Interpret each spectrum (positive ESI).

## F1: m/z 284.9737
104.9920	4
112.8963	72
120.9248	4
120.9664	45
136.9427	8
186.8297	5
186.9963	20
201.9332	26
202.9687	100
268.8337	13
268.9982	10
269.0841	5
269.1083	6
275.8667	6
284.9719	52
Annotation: Likely inorganic or metal-containing ion. (p = 0.80). Elutes at 0.4 min.

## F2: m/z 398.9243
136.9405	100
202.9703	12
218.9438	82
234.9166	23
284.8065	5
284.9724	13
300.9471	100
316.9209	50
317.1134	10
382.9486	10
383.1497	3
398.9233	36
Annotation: Likely inorganic or metal-containing ion. (p = 0.80). Elutes at 0.4 min.

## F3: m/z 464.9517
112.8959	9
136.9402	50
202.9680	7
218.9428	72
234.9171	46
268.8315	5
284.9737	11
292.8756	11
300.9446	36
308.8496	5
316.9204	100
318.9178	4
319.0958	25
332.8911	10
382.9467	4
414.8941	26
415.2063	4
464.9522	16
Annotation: Likely inorganic or metal-containing ion. (p = 0.80). Elutes at 0.4 min.

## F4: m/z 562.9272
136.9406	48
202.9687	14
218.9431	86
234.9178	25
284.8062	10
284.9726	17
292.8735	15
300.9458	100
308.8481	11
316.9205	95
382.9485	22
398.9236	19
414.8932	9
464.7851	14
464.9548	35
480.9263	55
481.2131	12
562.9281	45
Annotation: Likely inorganic or metal-containing ion. (p = 0.80). Elutes at 0.4 min.

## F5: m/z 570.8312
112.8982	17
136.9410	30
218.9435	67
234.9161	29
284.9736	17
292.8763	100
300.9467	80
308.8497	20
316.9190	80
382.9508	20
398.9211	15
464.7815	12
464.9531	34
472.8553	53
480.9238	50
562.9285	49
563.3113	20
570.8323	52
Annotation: Likely inorganic or metal-containing ion. (p = 0.80). Elutes at 0.4 min.

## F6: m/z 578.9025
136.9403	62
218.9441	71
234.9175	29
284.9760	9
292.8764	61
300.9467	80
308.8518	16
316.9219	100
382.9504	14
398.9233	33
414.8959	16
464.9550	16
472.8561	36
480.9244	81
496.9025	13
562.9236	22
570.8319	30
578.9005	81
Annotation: Likely inorganic or metal-containing ion. (p = 0.80). Elutes at 0.4 min.

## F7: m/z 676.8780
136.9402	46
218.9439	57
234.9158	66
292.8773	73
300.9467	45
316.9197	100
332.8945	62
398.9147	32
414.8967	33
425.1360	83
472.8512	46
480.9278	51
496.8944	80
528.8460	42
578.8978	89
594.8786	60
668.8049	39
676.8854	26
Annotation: Likely inorganic or metal-containing ion. This scan alone may not settle the call. (p = 0.70). Elutes at 0.4 min.

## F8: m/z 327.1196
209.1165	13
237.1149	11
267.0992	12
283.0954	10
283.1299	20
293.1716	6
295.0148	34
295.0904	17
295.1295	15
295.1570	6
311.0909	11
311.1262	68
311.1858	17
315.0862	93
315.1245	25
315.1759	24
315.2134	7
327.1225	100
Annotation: Losses from the precursor: CO2 to 283.1299, C2H4O2 to 267.0992. No formula scored well. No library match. Elutes at 0.5 min.

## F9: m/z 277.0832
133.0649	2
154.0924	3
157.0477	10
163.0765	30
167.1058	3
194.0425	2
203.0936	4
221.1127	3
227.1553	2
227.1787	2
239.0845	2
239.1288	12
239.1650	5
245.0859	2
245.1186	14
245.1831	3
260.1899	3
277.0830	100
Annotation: Tentative composition C13H18KO4+. This ion alone may not settle the call. Elutes at 0.5 min.

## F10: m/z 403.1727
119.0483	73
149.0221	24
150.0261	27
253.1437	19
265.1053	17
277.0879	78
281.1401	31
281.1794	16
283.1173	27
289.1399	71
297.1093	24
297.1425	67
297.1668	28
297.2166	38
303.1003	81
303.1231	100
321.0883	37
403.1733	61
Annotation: Tentative composition C20H28NaO7+. This scan alone may not settle the call. (p = 0.76). Elutes at 0.5 min.
Fragment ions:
403.1733 = C20H28NaO7+ (precursor)
297.1093 = C16H18NaO4+
289.1399 = C15H22NaO4+
281.1401 = C15H21O5+
265.1053 = C12H18NaO5+
149.0221 = C6H6NaO3+

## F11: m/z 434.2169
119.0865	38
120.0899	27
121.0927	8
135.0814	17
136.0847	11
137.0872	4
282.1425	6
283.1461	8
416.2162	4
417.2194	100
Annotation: Tentative composition C23H32NO7+. Some main peaks are unassigned, so the spectrum may be mixed. Elutes at 0.6 min.

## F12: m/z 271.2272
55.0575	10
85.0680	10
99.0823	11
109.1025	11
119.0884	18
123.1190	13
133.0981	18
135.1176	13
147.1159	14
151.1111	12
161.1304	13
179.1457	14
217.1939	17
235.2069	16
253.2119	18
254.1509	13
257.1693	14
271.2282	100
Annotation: Tentative composition C16H31O3+. This scan alone may not settle the call. Elutes at 0.7 min.

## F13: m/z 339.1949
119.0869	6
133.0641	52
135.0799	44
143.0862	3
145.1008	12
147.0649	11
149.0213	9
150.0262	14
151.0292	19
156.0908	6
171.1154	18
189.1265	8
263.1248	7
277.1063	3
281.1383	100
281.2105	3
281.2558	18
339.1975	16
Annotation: Tentative composition C22H27O3+. Some main peaks are unassigned, so the spectrum may be mixed. Elutes at 0.7 min.

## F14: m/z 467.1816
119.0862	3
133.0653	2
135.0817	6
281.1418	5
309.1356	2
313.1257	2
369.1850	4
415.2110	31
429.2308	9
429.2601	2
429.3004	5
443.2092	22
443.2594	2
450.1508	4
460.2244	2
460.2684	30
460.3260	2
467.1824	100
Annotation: Tentative composition C25H32KO6+. This ion alone may not settle the call. Elutes at 0.8 min.

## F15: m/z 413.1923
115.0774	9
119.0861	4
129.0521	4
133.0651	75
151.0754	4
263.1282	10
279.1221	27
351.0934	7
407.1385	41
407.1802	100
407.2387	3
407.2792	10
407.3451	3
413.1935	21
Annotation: Tentative composition C22H30NaO6+. Some main peaks are unassigned, so the spectrum may be mixed. Elutes at 0.8 min.

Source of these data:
Organism or sample type: Mus musculus
This injection: method: QTOF positive mode; sex: male; material: retinal tissue; time: 1 year old; genotype: ABCA1/ABCG1 double knockout, RPE specific (Tyrosinase Cre)
Title: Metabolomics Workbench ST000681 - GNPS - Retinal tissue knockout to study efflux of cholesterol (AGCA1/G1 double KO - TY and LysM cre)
Keywords: Metabolomics Workbench, ST000681, MS analysis
Repository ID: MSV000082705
